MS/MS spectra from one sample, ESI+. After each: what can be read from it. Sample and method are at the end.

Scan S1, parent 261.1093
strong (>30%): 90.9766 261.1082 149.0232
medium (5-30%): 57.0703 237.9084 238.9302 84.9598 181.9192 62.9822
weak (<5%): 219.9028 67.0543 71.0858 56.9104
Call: Reads as inorganic or metal-containing ion. A better scan would help confirm this. It comes off at 4.1 min.

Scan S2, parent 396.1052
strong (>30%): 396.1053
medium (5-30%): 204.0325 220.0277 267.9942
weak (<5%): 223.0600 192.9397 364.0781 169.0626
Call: Tentative composition C19H19NNaO7+. Another ion of the same compound would help confirm this. It comes off at 4.1 min.

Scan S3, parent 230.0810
strong (>30%): 230.0809 [C13H12NO3+ precursor]
medium (5-30%): 174.0911 [C11H12NO+ (C2O2 lost)] 202.0859 [C12H12NO2+ (CO lost)] 148.0871 164.9833
weak (<5%): 177.1269 195.1370 81.0701 60.0448 [C2H6NO+ (C11H6O2 lost)] 141.1789 88.0761 69.9777
Call: Tentative composition C13H12NO3+. It comes off at 4.1 min.
Ranked candidates for C13H11NO3 [M+H]+: O=C(O)c1ccc2c(c1)N=C1CCCC1C2=O 20%; Bruceolline H, CC1(C)C(=O)C(=O)c2c1[nH]c1cc(O)ccc21 12%; O=CC1=C(c2ccc(N3CCCC3)c3c2O3)O1 4%; [(E)-2-[5-(2-methyl-4-pyridinyl)furan-2-yl]ethenyl] formate, Cc1cc(-c2ccc(C=COC=O)o2)ccn1 4%; not listed 60%

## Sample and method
Acquired on: Q Exactive
Study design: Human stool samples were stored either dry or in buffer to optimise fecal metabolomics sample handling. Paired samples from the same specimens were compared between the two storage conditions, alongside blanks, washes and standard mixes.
Method: C18 RP UHPLC positive, Q Exactive
Material: standard mix
Run type: standard
Project: Neurogerm Core buffer-stored samples.
